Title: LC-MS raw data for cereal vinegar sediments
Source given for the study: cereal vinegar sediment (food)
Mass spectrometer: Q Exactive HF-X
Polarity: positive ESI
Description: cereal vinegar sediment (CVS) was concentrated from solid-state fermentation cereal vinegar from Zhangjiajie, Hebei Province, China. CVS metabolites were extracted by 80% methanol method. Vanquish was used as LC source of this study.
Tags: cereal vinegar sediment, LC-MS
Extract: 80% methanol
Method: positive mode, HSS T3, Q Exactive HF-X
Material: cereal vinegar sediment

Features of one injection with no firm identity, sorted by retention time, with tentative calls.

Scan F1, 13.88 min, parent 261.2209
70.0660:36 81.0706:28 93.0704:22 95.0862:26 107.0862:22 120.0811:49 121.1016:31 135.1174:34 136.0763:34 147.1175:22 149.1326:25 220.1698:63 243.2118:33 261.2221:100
Neutral losses: H2O to 243.2118. Fragments with one fitting formula: 149.1326 C11H17+, 147.1175 C11H15+, 135.1174 C10H15+, 121.1016 C9H13+, 107.0862 C8H11+, 95.0862 C7H11+, 93.0704 C7H9+, 81.0706 C6H9+.

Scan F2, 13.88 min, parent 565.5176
57.0707:36 [C4H9+] 69.0707:31 [C5H9+] 71.0863:34 [C5H11+] 81.0706:38 [C6H9+] 83.0863:38 [C6H11+] 95.0862:42 [C7H11+] 97.1019:35 [C7H13+] 121.1017:28 [C9H13+] 135.1173:36 [C10H15+] 149.1328:25 [C11H17+] 247.2427:40 [C18H31+] 264.2691:100 265.2495:27 265.2727:66
Best ion formula, uncertain: C36H69O4+. This spectrum alone may not be enough to confirm it. (p = 0.58)

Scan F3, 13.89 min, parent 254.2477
57.0707:28 [C4H9+] 69.0707:35 [C5H9+] 71.0864:18 [C5H11+] 81.0707:20 [C6H9+] 83.0863:40 [C6H11+] 97.1018:26 [C7H13+] 135.1171:22 [C10H15+] 140.0348:25 177.1028:47 195.1132:43 219.2117:27 [C16H27+ (H2O + NH3 lost)] 237.1239:38 237.2221:21 [C16H29O+ (NH3 lost)] 254.2483:100 [precursor]
Composition C16H32NO+; not identified further. (p = 0.96)

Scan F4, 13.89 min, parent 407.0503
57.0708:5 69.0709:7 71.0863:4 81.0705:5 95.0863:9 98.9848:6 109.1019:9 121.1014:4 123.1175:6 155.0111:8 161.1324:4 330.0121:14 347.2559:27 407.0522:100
Fragments with one fitting formula: 123.1175 C9H15+, 121.1014 C9H13+, 109.1019 C8H13+, 95.0863 C7H11+, 81.0705 C6H9+, 71.0863 C5H11+.

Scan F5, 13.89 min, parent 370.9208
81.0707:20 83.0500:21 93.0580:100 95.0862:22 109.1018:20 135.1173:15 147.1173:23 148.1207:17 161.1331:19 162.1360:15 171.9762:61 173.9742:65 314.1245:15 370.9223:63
Fragments with one fitting formula: 161.1331 C12H17+, 147.1173 C11H15+, 135.1173 C10H15+, 109.1018 C8H13+, 95.0862 C7H11+, 83.0500 C5H7O+, 81.0707 C6H9+.

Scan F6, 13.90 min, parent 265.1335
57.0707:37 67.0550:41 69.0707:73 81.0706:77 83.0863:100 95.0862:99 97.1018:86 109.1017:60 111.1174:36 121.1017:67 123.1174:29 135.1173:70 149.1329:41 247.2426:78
Fragments with one fitting formula: 149.1329 C11H17+, 135.1173 C10H15+, 123.1174 C9H15+, 121.1017 C9H13+, 111.1174 C8H15+, 109.1017 C8H13+, 97.1018 C7H13+, 95.0862 C7H11+, 83.0863 C6H11+, 81.0706 C6H9+, 69.0707 C5H9+, 67.0550 C5H7+, 57.0707 C4H9+.

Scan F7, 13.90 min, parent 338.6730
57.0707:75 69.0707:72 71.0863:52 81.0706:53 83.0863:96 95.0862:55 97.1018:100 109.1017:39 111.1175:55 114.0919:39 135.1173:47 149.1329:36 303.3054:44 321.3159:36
Fragments with one fitting formula: 135.1173 C10H15+, 114.0919 C6H12NO+, 111.1175 C8H15+, 109.1017 C8H13+, 97.1018 C7H13+, 95.0862 C7H11+, 83.0863 C6H11+, 81.0706 C6H9+, 71.0863 C5H11+, 69.0707 C5H9+, 57.0707 C4H9+.

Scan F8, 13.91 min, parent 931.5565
517.2247:60 534.2242:11 [C29H32N3O7+] 535.2355:33 561.2150:39 [C33H29N4O5+] 565.2433:17 [C30H35N3O8+•] 566.2533:50 [C30H36N3O8+] 579.2259:37 [C33H31N4O6+] 593.2416:75 [C34H33N4O6+] 594.2488:17 [C34H34N4O6+•] 620.2292:36 621.2366:100 [C35H33N4O7+] 625.2667:13 [C35H37N4O7+] 653.2632:43 [C36H37N4O8+] 899.5294:9
Best ion formula, uncertain: C56H75N4O8+. (p = 0.54).
Structure candidates for C56H74N4O8 [M+H]+, most likely first: C=CC1=C(C)C2=NC1=CC1=NC(=C(CC)C1=CO)C=C1N=C3C(=C1C)C(=O)OC(OC)(C(=O)OC)C3=C1NC(=C2)C(C)C1CCC(=O)OCC=C(C)CCCC(C)CCCC(C)CCCC(C)C, p=16% | C=CC1=C(C)C2=NC1=CC1=NC(=C(CC)C1=CO)C=C1N=C(C(C(=O)OC)=C1C)C(C(=O)C(=O)OC)=C1NC(=C2)C(C)C1CCC(=O)OCC=C(C)CCCC(C)CCCC(C)CCCC(C)C, p=13% | other, p=71%

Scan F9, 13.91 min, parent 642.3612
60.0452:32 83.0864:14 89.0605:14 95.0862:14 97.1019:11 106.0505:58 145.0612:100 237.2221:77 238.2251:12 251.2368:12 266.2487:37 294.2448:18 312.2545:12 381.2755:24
Fragments with one fitting formula: 145.0612 C5H9N2O3+, 106.0505 C3H8NO3+, 97.1019 C7H13+, 95.0862 C7H11+, 89.0605 C4H9O2+, 83.0864 C6H11+, 60.0452 C2H6NO+.

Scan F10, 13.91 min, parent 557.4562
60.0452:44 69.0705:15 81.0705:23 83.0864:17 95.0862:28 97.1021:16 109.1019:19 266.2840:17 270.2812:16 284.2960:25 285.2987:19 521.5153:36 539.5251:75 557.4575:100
Fragments with one fitting formula: 109.1019 C8H13+, 97.1021 C7H13+, 95.0862 C7H11+, 83.0864 C6H11+, 81.0705 C6H9+, 69.0705 C5H9+, 60.0452 C2H6NO+.

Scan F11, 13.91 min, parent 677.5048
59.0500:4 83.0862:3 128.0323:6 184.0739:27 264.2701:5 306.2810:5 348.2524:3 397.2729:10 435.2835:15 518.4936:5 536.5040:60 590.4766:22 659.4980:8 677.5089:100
Neutral losses: H2O to 659.4980. Fragments with one fitting formula: 83.0862 C6H11+, 59.0500 C3H7O+. Candidate ion formulas, none certain: C37H70N2NaO7+, score 0.11.

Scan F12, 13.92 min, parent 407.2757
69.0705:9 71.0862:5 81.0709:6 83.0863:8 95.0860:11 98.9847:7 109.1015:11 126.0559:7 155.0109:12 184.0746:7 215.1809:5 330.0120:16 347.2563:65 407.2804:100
Neutral losses: C2H4O2 to 347.2563. Fragments with one fitting formula: 126.0559 C6H8NO2+, 109.1015 C8H13+, 95.0860 C7H11+, 83.0863 C6H11+, 71.0862 C5H11+, 69.0705 C5H9+.

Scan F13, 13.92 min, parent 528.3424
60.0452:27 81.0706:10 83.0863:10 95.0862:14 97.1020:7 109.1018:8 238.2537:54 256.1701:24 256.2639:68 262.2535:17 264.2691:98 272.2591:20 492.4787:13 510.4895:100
Fragments with one fitting formula: 109.1018 C8H13+, 97.1020 C7H13+, 95.0862 C7H11+, 83.0863 C6H11+, 81.0706 C6H9+, 60.0452 C2H6NO+.

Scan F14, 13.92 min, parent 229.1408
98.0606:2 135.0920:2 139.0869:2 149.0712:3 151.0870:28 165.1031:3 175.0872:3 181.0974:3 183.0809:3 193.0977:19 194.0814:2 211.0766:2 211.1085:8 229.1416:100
Fragments with one fitting formula: 135.0920 C8H11N2+.

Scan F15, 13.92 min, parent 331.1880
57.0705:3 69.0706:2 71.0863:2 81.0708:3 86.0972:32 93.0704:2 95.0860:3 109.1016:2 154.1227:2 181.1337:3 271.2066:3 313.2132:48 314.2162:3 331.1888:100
Fragments with one fitting formula: 95.0860 C7H11+, 86.0972 C5H12N+, 81.0708 C6H9+, 57.0705 C4H9+. Commonly read as 86.0972 (leucine or isoleucine immonium), though other structures fit.

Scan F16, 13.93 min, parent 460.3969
71.0861:5 [C5H11+] 81.0705:6 [C6H9+] 95.0864:6 [C7H11+] 97.1015:4 [C7H13+] 109.1020:6 [C8H13+] 121.1019:7 [C9H13+] 135.1176:7 [C10H15+] 147.1171:7 [C11H15+] 161.1326:6 [C12H17+] 367.3379:8 [C27H43+ (C3H11NS lost)] 369.3523:43 [C27H45+ (C3H9NS lost)] 401.3251:12 [C27H45S+ (C3H9N lost)] 443.3721:100 [C30H51S+ (NH3 lost)] 460.3970:27 [precursor]
Best ion formula, uncertain: C30H54NS+. (p = 0.81)

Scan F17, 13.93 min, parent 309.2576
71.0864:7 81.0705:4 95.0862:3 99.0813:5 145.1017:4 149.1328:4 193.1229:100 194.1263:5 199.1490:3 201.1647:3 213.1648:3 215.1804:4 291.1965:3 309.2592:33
Best ion formula, uncertain: C23H33+. This spectrum alone may not be enough to confirm it. Some main peaks are unassigned, so the spectrum may be mixed.

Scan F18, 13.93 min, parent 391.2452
57.0706:19 [C4H9+] 67.0549:9 [C5H7+] 69.0708:10 [C5H9+] 71.0861:16 [C5H11+] 81.0705:14 [C6H9+] 89.0601:10 95.0860:17 [C7H11+] 109.1019:7 [C8H13+] 121.1012:7 [C9H13+] 123.1170:7 [C9H15+] 149.0237:47 [C8H5O3+] 306.1295:7 366.8060:6 391.2464:100 [precursor]
Best ion formula, uncertain: C21H36NaO5+. (p = 0.62)

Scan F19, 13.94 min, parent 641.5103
60.0452:41 [C2H6NO+] 81.0707:15 [C6H9+] 83.0864:13 [C6H11+] 97.1020:15 [C7H13+] 106.0505:59 [C3H8NO3+] 145.0612:100 [C5H9N2O3+] 237.2222:92 [C16H29O+] 251.2371:13 [C17H31O+] 266.2485:36 [C17H32NO+] 294.2436:26 [C18H32NO2+] 312.2554:18 [C18H34NO3+] 381.2764:29 [C21H37N2O4+] 399.2867:17 [C21H39N2O5+] 641.5007:24
Likely formula C36H68N2O7 ([M+H]+, ion C36H69N2O7+). Class: Carboxylic acids and derivatives. (p = 0.99).
Structure candidates for C36H68N2O7 [M+H]+, most likely first: CC(C)CCCCCCCCCCCC(=O)OC(CCCCCCCCCCC(C)C)CC(=O)NCC(=O)NC(CO)C(=O)O, p=10% | Topostin D (D640), CCCCCCCCCCCCCC(CC(=O)NCC(=O)NC(CO)C(=O)O)OC(=O)CCCCCCCCCCCC(C)C, p=8% | other, p=82%

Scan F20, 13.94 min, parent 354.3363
81.0706:41 [C6H9+] 103.0760:100 [C5H11O2+] 133.1012:24 [C10H13+] 145.1016:40 [C11H13+] 147.1174:33 [C11H15+] 159.1172:49 [C12H15+] 161.1330:22 [C12H17+] 193.1229:24 213.1641:23 255.1132:44 308.9016:24 309.2580:29 311.1760:49 337.2533:35
Best ion formula, uncertain: C22H44NO2+. (p = 0.57)

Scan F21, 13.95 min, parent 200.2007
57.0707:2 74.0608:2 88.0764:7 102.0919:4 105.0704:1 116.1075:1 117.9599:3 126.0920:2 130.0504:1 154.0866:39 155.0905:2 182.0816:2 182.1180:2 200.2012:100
Likely formula C12H25NO ([M+H]+, ion C12H26NO+).

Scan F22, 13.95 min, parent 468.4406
57.0703:3 62.0608:12 [C2H8NO+] 83.0857:2 85.0657:4 [C5H9O+] 89.0596:3 102.0925:4 123.1176:5 [C9H15+] 155.0106:2 184.1697:2 311.2954:26 [C20H39O2+] 328.3220:18 [C20H42NO2+] 368.3529:100 [C23H46NO2+] 412.3805:3 468.4425:54 [precursor]
Likely CCCCCCCCCCCCCCCCCC(=O)OCCN1C(C)(C)CC(O)CC1(C)C or a close isomer (C29H57NO3, [M+H]+). (p = 0.71).
Structure candidates for C29H57NO3 [M+H]+, most likely first: CCCCCCCCCCCCCCCCCC(=O)OCCN1C(C)(C)CC(O)CC1(C)C, p=71% | other, p=29%

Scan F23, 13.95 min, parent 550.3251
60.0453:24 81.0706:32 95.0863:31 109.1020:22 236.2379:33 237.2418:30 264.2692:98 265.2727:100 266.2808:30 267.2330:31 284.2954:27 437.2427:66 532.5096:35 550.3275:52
Fragments with one fitting formula: 109.1020 C8H13+, 95.0863 C7H11+, 81.0706 C6H9+.

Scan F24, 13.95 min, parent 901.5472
499.2138:5 517.2245:8 527.2083:4 529.2243:15 545.2193:100 [C33H29N4O4+] 555.2037:7 562.2222:4 563.2302:7 [C33H31N4O5+] 573.2147:35 [C34H29N4O5+] 577.2463:4 [C34H33N4O5+] 595.2562:4 [C34H35N4O6+] 605.2412:75 [C35H33N4O6+] 623.2517:15 [C35H35N4O7+] 873.5521:3
Likely formula C55H72N4O7 ([M+H]+, ion C55H73N4O7+). (p = 0.84).
Structure candidates for C55H72N4O7 [M+H]+, most likely first: C=Cc1c(C)c2cc3nc(c4c5[nH]c(cc6nc(cc1[nH]2)C(C=O)=C6CC)c(C)c5C(=O)C4(O)C(=O)OC)C(CCC(=O)OCC=C(C)CCCC(C)CCCC(C)CCCC(C)C)C3C, p=30% | other, p=70%

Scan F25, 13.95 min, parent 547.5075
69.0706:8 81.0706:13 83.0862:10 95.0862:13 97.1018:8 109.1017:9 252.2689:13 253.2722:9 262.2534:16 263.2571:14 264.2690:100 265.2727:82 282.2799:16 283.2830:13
Best ion formula, uncertain: C36H67O3+. Another ion of the same compound would help confirm this. Some main peaks are unassigned, so the spectrum may be mixed.

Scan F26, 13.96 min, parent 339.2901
57.0707:98 [C4H9+] 69.0706:73 [C5H9+] 71.0863:67 [C5H11+] 81.0706:62 [C6H9+] 83.0863:100 [C6H11+] 84.0896:56 95.0862:65 [C7H11+] 96.0895:38 97.1018:84 [C7H13+] 98.1051:64 109.1016:38 [C8H13+] 111.1172:39 [C8H15+] 305.3124:62 323.3224:55
Probably MG 18:1, C21H40O4, as [M+H-H2O]+. (p = 0.89)

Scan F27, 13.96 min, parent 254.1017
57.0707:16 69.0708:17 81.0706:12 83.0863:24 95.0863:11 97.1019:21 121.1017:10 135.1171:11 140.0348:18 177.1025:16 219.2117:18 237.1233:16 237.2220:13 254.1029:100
Fragments with one fitting formula: 140.0348 C6H6NO3+, 121.1017 C9H13+, 97.1019 C7H13+, 95.0863 C7H11+, 83.0863 C6H11+, 81.0706 C6H9+, 69.0708 C5H9+, 57.0707 C4H9+.

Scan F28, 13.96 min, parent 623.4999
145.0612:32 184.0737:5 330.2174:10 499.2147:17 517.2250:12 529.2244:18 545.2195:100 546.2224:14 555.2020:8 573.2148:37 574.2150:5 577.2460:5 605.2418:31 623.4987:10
Best ion formula, uncertain: C36H67N2O6+. Another ion of the same compound would help confirm this. Some main peaks are unassigned, so the spectrum may be mixed.

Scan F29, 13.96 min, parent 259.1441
81.0704:11 [C6H9+] 105.0706:11 [C8H9+] 133.1010:10 [C10H13+] 147.1172:16 [C11H15+] 159.1170:11 [C12H15+] 161.1329:10 [C12H17+ (C3H2N2O2 lost)] 175.1483:11 [C13H19+ (C2N2O2 lost)] 199.1232:18 [C13H15N2+ (C2H4O2 lost)] 200.2023:8 217.1365:8 241.1358:21 241.1961:12 242.1387:13 259.1436:100 [precursor]
Best ion formula, uncertain: C15H19N2O2+. (p = 0.72)
